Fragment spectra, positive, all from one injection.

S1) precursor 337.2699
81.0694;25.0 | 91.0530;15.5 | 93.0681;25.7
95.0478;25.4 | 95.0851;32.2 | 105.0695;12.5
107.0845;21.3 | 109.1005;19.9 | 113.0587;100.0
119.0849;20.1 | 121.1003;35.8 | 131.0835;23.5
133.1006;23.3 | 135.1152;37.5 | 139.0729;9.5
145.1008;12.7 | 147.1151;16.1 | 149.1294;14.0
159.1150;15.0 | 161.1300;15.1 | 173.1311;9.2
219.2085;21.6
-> Ion C19H38NaO3+, likely [M+Na]+ of C19H38O3; structure open. Another ion of the same compound would help confirm this. Confidence 0.85. Elutes at 7.8 min.
Fragment ions: 139.0729: C6H12NaO2+; 105.0695: C8H9+; 95.0851: C7H11+; 81.0694: C6H9+

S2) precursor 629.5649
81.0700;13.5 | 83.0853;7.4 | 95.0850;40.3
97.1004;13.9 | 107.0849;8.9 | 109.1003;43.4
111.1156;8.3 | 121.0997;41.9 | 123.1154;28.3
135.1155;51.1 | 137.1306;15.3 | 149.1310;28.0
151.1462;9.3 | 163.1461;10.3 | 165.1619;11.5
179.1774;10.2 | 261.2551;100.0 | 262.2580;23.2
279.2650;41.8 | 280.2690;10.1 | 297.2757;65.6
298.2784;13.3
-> Low-mass fragments fit 111.1156 C8H15+, 97.1004 C7H13+, 83.0853 C6H11+. Candidate ion formulas, none certain: C38H77O6+ 0.16. Elutes at 7.7 min.

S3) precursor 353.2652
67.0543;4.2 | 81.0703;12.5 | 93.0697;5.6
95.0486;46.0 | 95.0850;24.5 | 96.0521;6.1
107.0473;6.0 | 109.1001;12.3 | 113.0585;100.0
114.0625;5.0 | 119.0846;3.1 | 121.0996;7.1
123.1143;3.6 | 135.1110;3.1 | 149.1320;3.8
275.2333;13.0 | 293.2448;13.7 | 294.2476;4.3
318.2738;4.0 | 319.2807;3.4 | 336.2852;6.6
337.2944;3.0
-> [M+H]+ of C21H36O4; a weak lead is Persenone C, CCC=CCCCCCCCCCC=CC(=O)CC(O)COC(C)=O or something close to it. Confidence 0.56. Elutes at 8.3 min.
Fragment ions: 293.2448: C19H33O2+; 121.0996: C9H13+; 113.0585: C6H9O2+; 109.1001: C8H13+; 107.0473: C7H7O+; 95.0850: C7H11+; 95.0486: C6H7O+; 93.0697: C7H9+; 81.0703: C6H9+; 67.0543: C5H7+
Ranked candidates for C21H36O4 [M+H]+: Persenone C, CCC=CCCCCCCCCCC=CC(=O)CC(O)COC(C)=O (56%); something else (44%)

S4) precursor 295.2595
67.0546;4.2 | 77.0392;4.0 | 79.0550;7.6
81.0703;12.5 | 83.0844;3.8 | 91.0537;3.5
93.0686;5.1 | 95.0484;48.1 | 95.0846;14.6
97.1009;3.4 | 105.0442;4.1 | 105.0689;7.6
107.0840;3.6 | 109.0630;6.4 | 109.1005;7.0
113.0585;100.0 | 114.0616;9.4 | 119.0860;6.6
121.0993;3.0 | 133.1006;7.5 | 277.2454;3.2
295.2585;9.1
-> Ion C19H35O2+, likely [M+H]+ of C19H34O2; structure open. Confidence 0.73. Elutes at 8.1 min.
Fragment ions: 133.1006: C10H13+; 119.0860: C9H11+; 113.0585: C6H9O2+; 109.1005: C8H13+; 109.0630: C7H9O+; 105.0689: C8H9+; 95.0846: C7H11+; 95.0484: C6H7O+; 93.0686: C7H9+; 81.0703: C6H9+; 79.0550: C6H7+; 77.0392: C6H5+; 67.0546: C5H7+

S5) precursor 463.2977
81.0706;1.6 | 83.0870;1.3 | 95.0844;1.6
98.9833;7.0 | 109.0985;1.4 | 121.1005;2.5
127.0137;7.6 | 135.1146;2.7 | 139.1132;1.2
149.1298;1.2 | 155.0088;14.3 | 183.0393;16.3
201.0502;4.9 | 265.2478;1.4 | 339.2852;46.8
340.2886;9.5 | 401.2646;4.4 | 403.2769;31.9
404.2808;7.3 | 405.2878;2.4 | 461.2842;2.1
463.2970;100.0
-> Ion C25H44NaO6+, likely [M+Na]+ of C25H44O6; structure open. Confidence 0.88. Elutes at 8.1 min.
Fragment ions: 403.2769: C23H40NaO4+

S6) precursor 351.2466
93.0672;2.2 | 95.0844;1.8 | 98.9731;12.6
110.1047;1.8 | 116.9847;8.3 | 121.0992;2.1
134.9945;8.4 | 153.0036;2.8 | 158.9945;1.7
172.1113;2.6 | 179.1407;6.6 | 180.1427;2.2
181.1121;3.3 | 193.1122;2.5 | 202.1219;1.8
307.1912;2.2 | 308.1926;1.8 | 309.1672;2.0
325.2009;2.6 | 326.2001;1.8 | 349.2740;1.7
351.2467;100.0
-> Ion formula C19H36NaO4+; adduct and structure open. Another ion of the same compound would help confirm this. Elutes at 7.7 min.

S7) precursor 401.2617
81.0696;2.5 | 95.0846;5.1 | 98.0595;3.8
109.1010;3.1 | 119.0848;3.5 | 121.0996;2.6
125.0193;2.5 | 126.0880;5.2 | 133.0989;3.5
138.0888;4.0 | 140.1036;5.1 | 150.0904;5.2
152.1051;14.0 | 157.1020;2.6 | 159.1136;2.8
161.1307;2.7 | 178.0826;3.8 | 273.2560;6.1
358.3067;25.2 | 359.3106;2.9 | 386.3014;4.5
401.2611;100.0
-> Best ion formula, uncertain: C23H38NaO4+. This scan alone may not settle the call. Elutes at 8.3 min.

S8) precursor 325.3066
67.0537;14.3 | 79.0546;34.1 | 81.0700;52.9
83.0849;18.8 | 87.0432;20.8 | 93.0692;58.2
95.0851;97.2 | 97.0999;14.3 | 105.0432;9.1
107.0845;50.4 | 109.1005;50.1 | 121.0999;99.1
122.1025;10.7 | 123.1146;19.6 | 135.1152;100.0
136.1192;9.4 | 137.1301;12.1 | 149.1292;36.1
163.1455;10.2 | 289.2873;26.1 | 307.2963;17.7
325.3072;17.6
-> Tentatively the lipid FA 21:1 (C21H40O2, [M+H]+). Confidence 0.67. Elutes at 8.4 min.
Fragment ions: 325.3072: C21H41O2+ precursor; 307.2963: C21H39O+; 289.2873: C21H37+; 135.1152: C10H15+; 121.0999: C9H13+; 109.1005: C8H13+; 107.0845: C8H11+; 97.0999: C7H13+; 95.0851: C7H11+; 93.0692: C7H9+; 87.0432: C4H7O2+; 83.0849: C6H11+; 81.0700: C6H9+; 79.0546: C6H7+; 67.0537: C5H7+

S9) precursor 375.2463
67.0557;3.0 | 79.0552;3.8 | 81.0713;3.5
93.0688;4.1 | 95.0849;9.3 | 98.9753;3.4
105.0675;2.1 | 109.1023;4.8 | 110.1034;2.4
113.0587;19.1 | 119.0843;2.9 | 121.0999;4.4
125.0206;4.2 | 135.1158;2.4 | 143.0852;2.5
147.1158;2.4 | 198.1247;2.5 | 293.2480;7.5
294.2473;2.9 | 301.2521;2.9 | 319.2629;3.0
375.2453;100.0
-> Low-mass fragments fit 109.1023 C8H13+, 81.0713 C6H9+, 79.0552 C6H7+, 67.0557 C5H7+. Elutes at 8.3 min.

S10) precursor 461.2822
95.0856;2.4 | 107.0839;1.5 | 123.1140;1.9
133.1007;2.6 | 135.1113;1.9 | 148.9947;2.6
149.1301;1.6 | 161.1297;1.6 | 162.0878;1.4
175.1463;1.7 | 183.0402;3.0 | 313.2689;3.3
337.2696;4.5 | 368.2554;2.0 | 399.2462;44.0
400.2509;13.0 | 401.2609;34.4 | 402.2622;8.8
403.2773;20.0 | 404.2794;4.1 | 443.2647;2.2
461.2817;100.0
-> Ion C25H42NaO6+, likely [M+Na]+ of C25H42O6; structure open. This scan alone may not settle the call. Confidence 0.82. Elutes at 7.8 min.
Fragment ions: 461.2817: C25H42NaO6+ precursor; 403.2773: C23H40NaO4+; 399.2462: C23H36NaO4+; 133.1007: C10H13+; 95.0856: C7H11+

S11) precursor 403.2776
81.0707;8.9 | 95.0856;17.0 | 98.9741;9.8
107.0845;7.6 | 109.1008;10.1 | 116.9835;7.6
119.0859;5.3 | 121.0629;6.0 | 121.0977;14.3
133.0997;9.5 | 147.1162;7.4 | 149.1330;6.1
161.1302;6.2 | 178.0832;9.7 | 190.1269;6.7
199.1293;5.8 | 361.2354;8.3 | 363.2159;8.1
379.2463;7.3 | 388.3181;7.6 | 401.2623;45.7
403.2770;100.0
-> Low-mass fragments fit 149.1330 C11H17+, 81.0707 C6H9+. Candidate ion formulas, none certain: C20H39N2O6+ 0.09. Elutes at 8.4 min.

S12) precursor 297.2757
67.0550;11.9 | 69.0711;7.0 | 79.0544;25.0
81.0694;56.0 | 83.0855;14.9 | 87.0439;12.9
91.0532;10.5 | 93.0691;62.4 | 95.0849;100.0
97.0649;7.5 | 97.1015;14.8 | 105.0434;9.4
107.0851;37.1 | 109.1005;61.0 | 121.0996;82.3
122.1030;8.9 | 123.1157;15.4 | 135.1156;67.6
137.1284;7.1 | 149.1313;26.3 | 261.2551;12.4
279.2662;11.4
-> Ion formula C19H37O2+; adduct and structure open. This scan alone may not settle the call. Confidence 0.93. Elutes at 7.7 min.
Fragment ions: 279.2662: C19H35O+; 261.2551: C19H33+; 149.1313: C11H17+; 135.1156: C10H15+; 123.1157: C9H15+; 121.0996: C9H13+; 109.1005: C8H13+; 107.0851: C8H11+; 97.1015: C7H13+; 97.0649: C6H9O+; 95.0849: C7H11+; 93.0691: C7H9+; 91.0532: C7H7+; 87.0439: C4H7O2+; 83.0855: C6H11+; 81.0694: C6H9+; 79.0544: C6H7+; 69.0711: C5H9+; 67.0550: C5H7+

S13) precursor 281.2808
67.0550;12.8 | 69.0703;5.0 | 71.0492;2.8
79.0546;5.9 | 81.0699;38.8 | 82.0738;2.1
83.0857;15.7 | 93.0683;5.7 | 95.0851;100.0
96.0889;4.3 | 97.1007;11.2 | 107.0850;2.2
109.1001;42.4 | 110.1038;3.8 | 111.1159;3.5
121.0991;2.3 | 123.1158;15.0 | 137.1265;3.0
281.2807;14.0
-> Ion C19H37O+, likely [M+H]+ of C19H36O; structure open. Confidence 0.73. Elutes at 8.2 min.
Fragment ions: 281.2807: C19H37O+ precursor; 123.1158: C9H15+; 109.1001: C8H13+; 97.1007: C7H13+; 95.0851: C7H11+; 93.0683: C7H9+; 83.0857: C6H11+; 81.0699: C6H9+; 79.0546: C6H7+; 69.0703: C5H9+; 67.0550: C5H7+

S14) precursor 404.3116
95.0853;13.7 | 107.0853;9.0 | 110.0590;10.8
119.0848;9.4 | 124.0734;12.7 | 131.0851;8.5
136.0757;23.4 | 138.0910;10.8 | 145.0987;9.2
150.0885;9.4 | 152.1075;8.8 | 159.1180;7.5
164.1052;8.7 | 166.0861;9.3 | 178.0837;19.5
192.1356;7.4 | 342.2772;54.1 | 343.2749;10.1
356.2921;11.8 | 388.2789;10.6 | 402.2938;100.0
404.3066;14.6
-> Ion formula C25H42NO3+; adduct and structure open. This scan alone may not settle the call. Elutes at 7.9 min.

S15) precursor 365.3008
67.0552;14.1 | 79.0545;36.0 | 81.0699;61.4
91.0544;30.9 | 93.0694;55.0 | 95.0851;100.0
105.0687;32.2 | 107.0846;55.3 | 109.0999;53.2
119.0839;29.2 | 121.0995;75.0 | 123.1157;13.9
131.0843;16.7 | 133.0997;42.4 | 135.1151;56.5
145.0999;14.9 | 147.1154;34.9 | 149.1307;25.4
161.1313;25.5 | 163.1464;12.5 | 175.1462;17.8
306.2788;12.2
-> Best ion formula, uncertain: C23H41O3+. Another ion of the same compound would help confirm this. Confidence 0.64. Elutes at 8.4 min.
Fragment ions: 175.1462: C13H19+; 163.1464: C12H19+; 161.1313: C12H17+; 149.1307: C11H17+; 147.1154: C11H15+; 145.0999: C11H13+; 135.1151: C10H15+; 133.0997: C10H13+; 131.0843: C10H11+; 123.1157: C9H15+; 121.0995: C9H13+; 119.0839: C9H11+; 109.0999: C8H13+; 107.0846: C8H11+; 105.0687: C8H9+; 95.0851: C7H11+; 93.0694: C7H9+; 91.0544: C7H7+; 81.0699: C6H9+; 79.0545: C6H7+; 67.0552: C5H7+

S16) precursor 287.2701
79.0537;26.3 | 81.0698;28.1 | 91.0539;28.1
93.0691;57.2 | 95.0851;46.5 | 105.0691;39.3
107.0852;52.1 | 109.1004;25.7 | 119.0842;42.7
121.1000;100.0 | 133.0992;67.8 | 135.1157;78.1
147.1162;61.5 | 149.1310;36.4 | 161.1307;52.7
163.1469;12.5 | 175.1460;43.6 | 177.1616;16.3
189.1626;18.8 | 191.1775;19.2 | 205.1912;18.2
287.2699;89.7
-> Best ion formula, uncertain: C21H35+. Another ion of the same compound would help confirm this. Confidence 0.75. Elutes at 7.9 min.
Fragment ions: 287.2699: C21H35+ precursor; 191.1775: C14H23+; 189.1626: C14H21+; 177.1616: C13H21+; 175.1460: C13H19+; 163.1469: C12H19+; 161.1307: C12H17+; 149.1310: C11H17+; 147.1162: C11H15+; 135.1157: C10H15+; 133.0992: C10H13+; 121.1000: C9H13+; 119.0842: C9H11+; 109.1004: C8H13+; 107.0852: C8H11+; 105.0691: C8H9+; 95.0851: C7H11+; 93.0691: C7H9+; 91.0539: C7H7+; 81.0698: C6H9+; 79.0537: C6H7+

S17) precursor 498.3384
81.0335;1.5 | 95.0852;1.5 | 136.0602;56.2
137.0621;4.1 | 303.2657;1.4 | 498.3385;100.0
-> Best ion formula, uncertain: C28H44N5O3+. Confidence 0.60. Elutes at 8.0 min.
Fragment ions: 498.3385: C28H44N5O3+ precursor; 136.0602: C5H6N5+

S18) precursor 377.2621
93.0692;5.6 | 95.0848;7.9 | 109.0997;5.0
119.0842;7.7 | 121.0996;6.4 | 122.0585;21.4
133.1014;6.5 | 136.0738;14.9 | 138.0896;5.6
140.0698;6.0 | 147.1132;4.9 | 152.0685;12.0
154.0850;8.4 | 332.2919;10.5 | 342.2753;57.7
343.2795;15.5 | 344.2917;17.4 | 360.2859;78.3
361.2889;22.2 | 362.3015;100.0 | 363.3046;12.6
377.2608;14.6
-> Best ion formula, uncertain: C21H38NaO4+. Another ion of the same compound would help confirm this. Some main peaks are unassigned, so the spectrum may be mixed. Elutes at 8.0 min.

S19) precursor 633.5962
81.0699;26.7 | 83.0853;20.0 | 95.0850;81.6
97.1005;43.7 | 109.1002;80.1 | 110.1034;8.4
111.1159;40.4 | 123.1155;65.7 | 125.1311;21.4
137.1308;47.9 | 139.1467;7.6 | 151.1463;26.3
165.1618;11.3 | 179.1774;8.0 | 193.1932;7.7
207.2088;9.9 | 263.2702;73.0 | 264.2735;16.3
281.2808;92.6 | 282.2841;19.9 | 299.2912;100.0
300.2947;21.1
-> Low-mass fragments fit 139.1467 C10H19+, 125.1311 C9H17+, 111.1159 C8H15+, 97.1005 C7H13+, 83.0853 C6H11+. Elutes at 8.2 min.

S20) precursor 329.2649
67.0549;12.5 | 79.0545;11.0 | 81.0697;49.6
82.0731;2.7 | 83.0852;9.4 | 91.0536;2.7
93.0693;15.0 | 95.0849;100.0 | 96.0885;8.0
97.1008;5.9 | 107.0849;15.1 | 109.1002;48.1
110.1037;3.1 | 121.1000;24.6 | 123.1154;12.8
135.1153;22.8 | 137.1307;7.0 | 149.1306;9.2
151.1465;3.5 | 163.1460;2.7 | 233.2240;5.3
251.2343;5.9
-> [M+H]+ of C19H36O4; a weak lead is Avocadene 1-acetate, C=CCCCCCCCCCCCC(O)CC(O)COC(C)=O or something close to it. Likely class: Fatty Acyls. Confidence 0.67. Elutes at 7.7 min.
Fragment ions: 251.2343: C17H31O+; 233.2240: C17H29+; 149.1306: C11H17+; 137.1307: C10H17+; 135.1153: C10H15+; 123.1154: C9H15+; 121.1000: C9H13+; 109.1002: C8H13+; 107.0849: C8H11+; 97.1008: C7H13+; 95.0849: C7H11+; 93.0693: C7H9+; 83.0852: C6H11+; 81.0697: C6H9+; 79.0545: C6H7+; 67.0549: C5H7+
Ranked candidates for C19H36O4 [M+H]+: Avocadene 1-acetate, C=CCCCCCCCCCCCC(O)CC(O)COC(C)=O (67%); [(3R,5R)-1,3-dihydroxyheptadec-16-en-5-yl] acetate, C=CCCCCCCCCCCC(CC(O)CCO)OC(C)=O (7%); 3,5-dihydroxyheptadec-16-enyl acetate, C=CCCCCCCCCCCC(O)CC(O)CCOC(C)=O (5%); 1,5-dihydroxyheptadec-16-en-3-yl acetate, C=CCCCCCCCCCCC(O)CC(CCO)OC(C)=O (4%); something else (17%)

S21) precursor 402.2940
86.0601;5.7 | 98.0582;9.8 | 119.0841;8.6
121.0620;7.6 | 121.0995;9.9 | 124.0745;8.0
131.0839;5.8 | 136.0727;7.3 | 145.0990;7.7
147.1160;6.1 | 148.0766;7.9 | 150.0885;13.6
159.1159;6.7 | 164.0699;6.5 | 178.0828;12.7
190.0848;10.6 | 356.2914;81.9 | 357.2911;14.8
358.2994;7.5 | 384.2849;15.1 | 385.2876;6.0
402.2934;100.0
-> Neutral losses: H2O to 384.2849, CH2O2 to 356.2914. Low-mass fragments fit 86.0601 C4H8NO+. Candidate ion formulas, none certain: C20H40N3O5+ 0.30. Elutes at 8.0 min.

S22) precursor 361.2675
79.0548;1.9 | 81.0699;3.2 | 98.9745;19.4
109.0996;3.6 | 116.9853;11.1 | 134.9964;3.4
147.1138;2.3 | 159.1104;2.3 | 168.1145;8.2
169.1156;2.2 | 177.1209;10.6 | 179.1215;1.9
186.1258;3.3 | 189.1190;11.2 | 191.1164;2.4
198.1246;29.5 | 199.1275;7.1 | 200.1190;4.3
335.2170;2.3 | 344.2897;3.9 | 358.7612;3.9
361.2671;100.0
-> Ion formula C21H38NaO3+; adduct and structure open. Another ion of the same compound would help confirm this. Elutes at 8.1 min.

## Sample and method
Source given for the study: food metagenome
Instrument: maXis
Run details: method: dilution 1x; material: avocado
Title: GFOP - subsets - Qemistree
